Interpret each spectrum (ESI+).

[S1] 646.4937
269.177  12; 291.234  45 C19H31O2+; 292.236  16; 293.172  29 C17H25O4+; 311.185  92 C17H27O5+; 312.186  15; 331.262  25 C22H35O2+; 349.264  11; 437.326  41; 438.325  16;
495.361  34; 629.460  59 C35H65O9+ (loss of NH3); 630.459  28 C34H64NO9+ (loss of CH4); 646.487  100 precursor
Annotation: Ion formula probably C35H68NO9+. tR 1803 s.

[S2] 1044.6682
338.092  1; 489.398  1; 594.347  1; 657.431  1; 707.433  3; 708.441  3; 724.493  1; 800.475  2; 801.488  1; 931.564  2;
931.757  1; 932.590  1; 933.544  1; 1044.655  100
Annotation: Likely Surfactin B, CC(C)CCCCCCCCC1CC(=O)NC(CCC(=O)O)C(=O)NC(CC(C)C)C(=O)NC(CC(C)C)C(=O)NC(C(C)C)C(=O)NC(CC(=O)O)C(=O)NC(CC(C)C)C(=O)NC(CC(C)C)C(=O)O1 or a close isomer (C52H91N7O13, [M+Na]+). This scan alone may not settle the call. tR 1804 s.
Ranked candidates for C52H91N7O13 [M+Na]+: Surfactin B, CC(C)CCCCCCCCC1CC(=O)NC(CCC(=O)O)C(=O)NC(CC(C)C)C(=O)NC(CC(C)C)C(=O)NC(C(C)C)C(=O)NC(CC(=O)O)C(=O)NC(CC(C)C)C(=O)NC(CC(C)C)C(=O)O1 (13%); Surfactin, CCCCCCCCCCCC1CC(=O)NC(CCC(=O)O)C(=O)NC(CC(C)C)C(=O)NC(CC(C)C)C(=O)NC(C(C)C)C(=O)NC(CC(=O)O)C(=O)NC(CC(C)C)C(=O)NC(CC(C)C)C(=O)O1 (3%); none of these (84%)

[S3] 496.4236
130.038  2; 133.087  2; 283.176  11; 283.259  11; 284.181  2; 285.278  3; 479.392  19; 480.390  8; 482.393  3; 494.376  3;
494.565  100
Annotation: C26H58NO7+; most likely C26H54O7 as [M+NH4]+. No structure assigned. tR 1830 s.

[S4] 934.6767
283.263  100 C18H35O2+; 284.271  65; 285.266  24; 295.254  9; 307.248  9 C16H35O5+; 313.320  8; 325.323  8; 410.354  9; 496.157  8; 585.803  10;
662.495  8; 876.714  8; 918.636  15 C49H93NO12P+ (loss of CH4); 919.635  8
Annotation: C50H97NO12P+; most likely C50H93O12P as [M+NH4]+. No structure assigned. tR 1835 s.

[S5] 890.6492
133.085  10; 283.265  81 C18H35O2+; 284.264  100; 285.272  32; 324.185  5; 409.317  5; 415.188  7; 443.224  11; 522.417  6; 579.540  6;
776.955  5; 875.622  9; 877.597  6; 890.655  6
Annotation: Tentatively CCCCC=CCCCCCCCC(=O)OC(CO)COP(=O)(O)OCC(COC(=O)CCCCCCCCCCCCC)OC(=O)CCCCCCCC=CCCCC or a related isomer (C48H89O11P, [M+NH4]+). tR 1840 s.

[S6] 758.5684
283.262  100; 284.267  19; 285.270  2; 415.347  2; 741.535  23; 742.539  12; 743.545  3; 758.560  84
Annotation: Precursor loses NH3 to 741.535. Formula candidates: C42H81NO8P+ (97% of fragment height). tR 1854 s.

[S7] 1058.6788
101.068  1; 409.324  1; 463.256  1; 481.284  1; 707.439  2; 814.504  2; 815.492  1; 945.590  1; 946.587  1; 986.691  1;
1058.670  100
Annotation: Tentatively Surfactin C, CC(C)CCCCCCCCCC1CC(O)=NC(CCC(=O)O)C(O)=NC(CC(C)C)C(O)=NC(CC(C)C)C(O)=NC(C(C)C)C(O)=NC(CC(=O)O)C(O)=NC(CC(C)C)C(O)=NC(CC(C)C)C(=O)O1 or a related isomer (C53H93N7O13, [M+Na]+). tR 1861 s.
Ranked candidates for C53H93N7O13 [M+Na]+: Surfactin C, CC(C)CCCCCCCCCC1CC(O)=NC(CCC(=O)O)C(O)=NC(CC(C)C)C(O)=NC(CC(C)C)C(O)=NC(C(C)C)C(O)=NC(CC(=O)O)C(O)=NC(CC(C)C)C(O)=NC(CC(C)C)C(=O)O1 (52%); none of these (48%)

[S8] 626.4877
283.262  100 C18H35O2+; 284.266  24; 285.270  3; 415.338  3; 609.453  22 C32H65O10+ (loss of NH3); 610.457  8; 626.481  19 precursor
Annotation: Likely CCCCCCCCCCCCCCCC(=O)OCCOCCOCCOCCOCCOCCOCCOCCO or a close isomer (C32H64O10, [M+NH4]+). tR 1868 s.
Ranked candidates for C32H64O10 [M+NH4]+: CCCCCCCCCCCCCCCC(=O)OCCOCCOCCOCCOCCOCCOCCOCCO (73%); none of these (27%)

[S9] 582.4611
133.085  3; 283.264  100 C18H35O2+; 284.266  28; 285.267  3; 565.430  15 C30H61O9+ (loss of NH3); 566.431  6; 582.456  8 precursor
Annotation: Likely CCCCCCCCCCCCCCCC(=O)OCCOCCOCCOCCOCCOCCOCCO or a close isomer (C30H60O9, [M+NH4]+). Likely class: Fatty Acyls. tR 1877 s.
Ranked candidates for C30H60O9 [M+NH4]+: CCCCCCCCCCCCCCCC(=O)OCCOCCOCCOCCOCCOCCOCCO (74%); none of these (26%)

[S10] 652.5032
309.279  100 C20H37O2+; 310.280  23; 311.281  4; 353.297  2; 441.352  3; 635.470  20 C34H67O10+ (loss of NH3); 636.472  9; 652.498  24 precursor
Annotation: Tentatively CCCCCCCCC=CCCCCCCCC(=O)OCCOCCOCCOCCOCCOCCOCCOCCO or a related isomer (C34H66O10, [M+NH4]+). Likely class: Fatty Acyls. tR 1887 s.
Ranked candidates for C34H66O10 [M+NH4]+: CCCCCCCCC=CCCCCCCCC(=O)OCCOCCOCCOCCOCCOCCOCCOCCO (61%); none of these (39%)

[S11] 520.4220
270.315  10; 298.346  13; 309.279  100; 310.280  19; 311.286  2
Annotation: C28H58NO7+; most likely C28H54O7 as [M+NH4]+. No structure assigned. Much of the strong signal is not assigned to this ion. tR 1897 s.

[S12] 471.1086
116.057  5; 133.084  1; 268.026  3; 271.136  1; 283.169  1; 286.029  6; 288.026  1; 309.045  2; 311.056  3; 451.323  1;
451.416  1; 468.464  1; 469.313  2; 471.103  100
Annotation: Precursor loses C8H13NO5 to 268.026. tR 1911 s.

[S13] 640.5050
297.278  100 C19H37O2+; 298.282  18; 299.285  2; 311.303  2; 371.221  2; 429.360  3; 623.471  17 C33H67O10+ (loss of NH3); 624.483  8; 638.604  7; 640.500  20 precursor
Annotation: C33H70NO10+; most likely C33H66O10 as [M+NH4]+. No structure assigned. Likely class: Fatty Acyls. tR 1915 s.
Ranked candidates for C33H66O10 [M+NH4]+: CCCCCCCCCCCCCCCCC(=O)OCCOCCOCCOCCOCCOCCOCCOCCO (in silico) (20%); none of these (80%)

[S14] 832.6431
283.297  13 C19H39O+; 311.297  7; 314.313  5; 341.342  16 C22H45O2+; 353.798  5; 369.363  8; 515.470  8; 547.325  5 C24H51O13+; 591.356  5 C26H55O14+; 591.506  8;
815.610  16 C42H87O14+ (loss of NH3); 816.623  32; 817.607  10; 832.635  100 precursor
Annotation: Ion formula probably C42H90NO14+. This scan alone may not settle the call. tR 1955 s.

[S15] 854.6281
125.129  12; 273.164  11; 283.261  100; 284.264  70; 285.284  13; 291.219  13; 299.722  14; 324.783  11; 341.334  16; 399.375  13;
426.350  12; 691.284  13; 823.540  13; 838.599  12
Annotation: Ion formula probably C42H89NNaO14+. Another ion of the same compound would help confirm this. tR 1955 s.

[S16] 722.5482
283.263  100 C18H35O2+; 284.261  22; 297.273  26; 341.326  5; 449.264  11; 505.334  4; 527.400  21; 528.388  9; 545.391  11; 687.476  4;
688.470  6; 705.476  12; 707.530  5; 720.626  11
Annotation: Ion formula probably C36H77NNaO11+. Another ion of the same compound would help confirm this. tR 1968 s.

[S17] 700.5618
133.083  2; 309.191  2 C14H29O7+; 313.304  5; 353.221  2; 357.333  6 C22H45O3+; 358.341  2; 397.248  2; 459.277  6 C20H43O11+; 460.289  2; 639.496  2;
683.528  44 C36H75O11+ (loss of NH3); 684.528  18 C35H74NO11+ (loss of CH4); 685.535  4; 700.555  100 precursor
Annotation: Ion formula probably C36H78NO11+. Likely class: Organooxygen compounds. tR 1970 s.

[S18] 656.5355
133.083  4; 311.302  2; 313.306  14 C20H41O2+; 357.336  15 C22H45O3+; 358.340  3; 371.232  4; 415.255  17 C18H39O10+; 507.423  4 C28H59O7+ (loss of C6H15NO3); 595.484  3; 625.464  3;
639.503  90 C34H71O10+ (loss of NH3); 640.506  37; 641.500  7; 656.528  100 precursor
Annotation: Tentatively CCCCCCCCCCCCCCCCOCCOCCOCCOCCOCCOCCOCCOCCOCCO or a related isomer (C34H70O10, [M+NH4]+). Likely class: Organooxygen compounds. tR 1973 s.
Ranked candidates for C34H70O10 [M+NH4]+: CCCCCCCCCCCCCCCCOCCOCCOCCOCCOCCOCCOCCOCCOCCO (51%); none of these (49%)

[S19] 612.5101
309.189  10 C14H29O7+; 313.304  27; 357.323  16; 371.229  31 C16H35O9+; 415.247  40; 416.253  13; 551.467  9; 592.417  9; 595.472  100 C32H67O9+ (loss of NH3); 595.672  14;
596.475  40; 597.458  11; 610.615  9; 612.508  63 precursor
Annotation: Ion formula probably C32H70NO9+. This scan alone may not settle the call. tR 1974 s.

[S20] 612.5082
133.085  4; 309.190  3; 313.308  18 C20H41O2+; 314.310  4; 327.195  6; 357.334  14; 371.226  18 C16H35O9+; 372.228  6; 507.415  3; 551.453  6 C30H63O8+ (loss of C2H7NO);
595.475  100 C32H67O9+ (loss of NH3); 596.480  38; 597.481  8; 612.502  65 precursor
Annotation: Tentatively CCCCCCCCCCCCCCCCOCCOCCOCCOCCOCCOCCOCCOCCO or a related isomer (C32H66O9, [M+NH4]+). Likely class: Organooxygen compounds. tR 1979 s.
Ranked candidates for C32H66O9 [M+NH4]+: CCCCCCCCCCCCCCCCOCCOCCOCCOCCOCCOCCOCCOCCO (58%); none of these (42%)

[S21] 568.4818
133.084  7; 283.176  5 C12H27O7+; 309.185  4; 313.305  20; 327.201  39 C14H31O8+; 328.204  4; 357.336  15; 358.337  6; 371.229  3; 463.396  7 C26H55O6+ (loss of C4H11NO2);
507.424  3; 551.450  100 C30H63O8+ (loss of NH3); 552.453  34; 553.456  7
Annotation: Tentatively CCCCCCCCCCCCCCCCOCCOCCOCCOCCOCCOCCOCCO or a related isomer (C30H62O8, [M+NH4]+). Likely class: Organooxygen compounds. tR 1982 s.
Ranked candidates for C30H62O8 [M+NH4]+: CCCCCCCCCCCCCCCCOCCOCCOCCOCCOCCOCCOCCO (52%); CCCCCCCCC(CCCCCC)COCCOCCOCCOCCOCCOCCOCCO (4%); none of these (44%)

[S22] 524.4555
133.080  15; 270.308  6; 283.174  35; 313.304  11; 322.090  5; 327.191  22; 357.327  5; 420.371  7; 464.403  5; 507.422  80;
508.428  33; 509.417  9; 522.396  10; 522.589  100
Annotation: Ion formula C28H62NO7+; adduct and structure open. This scan alone may not settle the call. tR 1983 s.

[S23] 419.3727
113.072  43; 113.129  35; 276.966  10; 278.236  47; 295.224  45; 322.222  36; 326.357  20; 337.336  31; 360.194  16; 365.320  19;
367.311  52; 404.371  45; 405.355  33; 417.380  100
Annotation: Ion formula probably C24H51O5+. Another ion of the same compound would help confirm this. Much of the strong signal is not assigned to this ion. tR 1989 s.

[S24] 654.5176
311.294  100 C20H39O2+; 312.296  28; 313.300  3; 637.484  21 C34H69O10+ (loss of NH3); 638.491  7; 639.495  3; 654.513  24 precursor
Annotation: Likely CCCCCCCCCCCCCCCCCC(=O)OCCOCCOCCOCCOCCOCCOCCOCCO or a close isomer (C34H68O10, [M+NH4]+). Likely class: Fatty Acyls. tR 2000 s.
Ranked candidates for C34H68O10 [M+NH4]+: CCCCCCCCCCCCCCCCCC(=O)OCCOCCOCCOCCOCCOCCOCCOCCO (71%); none of these (29%)

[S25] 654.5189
311.294  100 C20H39O2+; 312.296  23; 313.300  2; 637.488  15 C34H69O10+ (loss of NH3); 638.490  7; 639.490  2; 654.512  20 precursor
Annotation: Likely CCCCCCCCCCCCCCCCCC(=O)OCCOCCOCCOCCOCCOCCOCCOCCO or a close isomer (C34H68O10, [M+NH4]+). Likely class: Fatty Acyls. tR 2003 s.
Ranked candidates for C34H68O10 [M+NH4]+: CCCCCCCCCCCCCCCCCC(=O)OCCOCCOCCOCCOCCOCCOCCOCCO (72%); none of these (28%)

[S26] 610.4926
311.294  100 C20H39O2+; 312.296  23; 313.299  3; 593.459  13 C32H65O9+ (loss of NH3); 594.466  4; 610.488  7 precursor
Annotation: Tentatively CCCCCCCCCCCCCCCCCC(=O)OCCOCCOCCOCCOCCOCCOCCO or a related isomer (C32H64O9, [M+NH4]+). Likely class: Fatty Acyls. tR 2006 s.
Ranked candidates for C32H64O9 [M+NH4]+: CCCCCCCCCCCCCCCCCC(=O)OCCOCCOCCOCCOCCOCCOCCO (58%); none of these (42%)

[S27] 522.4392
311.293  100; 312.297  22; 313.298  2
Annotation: Ion formula C28H60NO7+; adduct and structure open. Much of the strong signal is not assigned to this ion. tR 2010 s.

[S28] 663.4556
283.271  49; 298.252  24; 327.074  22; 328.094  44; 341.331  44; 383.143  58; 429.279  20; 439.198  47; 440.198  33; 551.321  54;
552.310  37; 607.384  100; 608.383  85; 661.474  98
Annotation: Tentatively Tris(2,4-di-tert-butylphenyl)phosphate, CC(C)(C)c1ccc(OP(=O)(Oc2ccc(C(C)(C)C)cc2C(C)(C)C)Oc2ccc(C(C)(C)C)cc2C(C)(C)C)c(C(C)(C)C)c1 or a related isomer (C42H63O4P, [M+H]+). tR 2022 s.

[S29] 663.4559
283.269  11; 327.078  39; 383.139  50 C22H24O4P+; 384.139  11; 439.201  34 C26H32O4P+; 440.208  7; 495.262  22 C30H40O4P+ (loss of C12H24); 496.264  7; 551.319  26; 552.316  14;
607.389  83 C38H56O4P+ (loss of C4H8); 608.394  33; 661.474  12; 663.452  100 precursor
Annotation: Likely Tris(2,4-di-tert-butylphenyl)phosphate, CC(C)(C)c1ccc(OP(=O)(Oc2ccc(C(C)(C)C)cc2C(C)(C)C)Oc2ccc(C(C)(C)C)cc2C(C)(C)C)c(C(C)(C)C)c1 (C42H63O4P, [M+H]+). Likely class: Organic phosphoric acids and derivatives. tR 2027 s.
Ranked candidates for C42H63O4P [M+H]+: Tris(2,4-di-tert-butylphenyl)phosphate, CC(C)(C)c1ccc(OP(=O)(Oc2ccc(C(C)(C)C)cc2C(C)(C)C)Oc2ccc(C(C)(C)C)cc2C(C)(C)C)c(C(C)(C)C)c1 (74%); none of these (26%)

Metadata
Species: Bacteria (unidentified marine isolate)
MS platform: micrOTOF-Q II
Preparation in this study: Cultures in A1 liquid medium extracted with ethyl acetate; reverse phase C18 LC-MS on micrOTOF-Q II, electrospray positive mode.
Medium: A1 liquid medium
Material: bacterial culture extract
Insecticidal activity class: B
Extract: ethyl acetate
Method: C18 reverse phase, ESI positive, micrOTOF-Q II
Dataset: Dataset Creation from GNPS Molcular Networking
Keywords: Marine, Bacteria
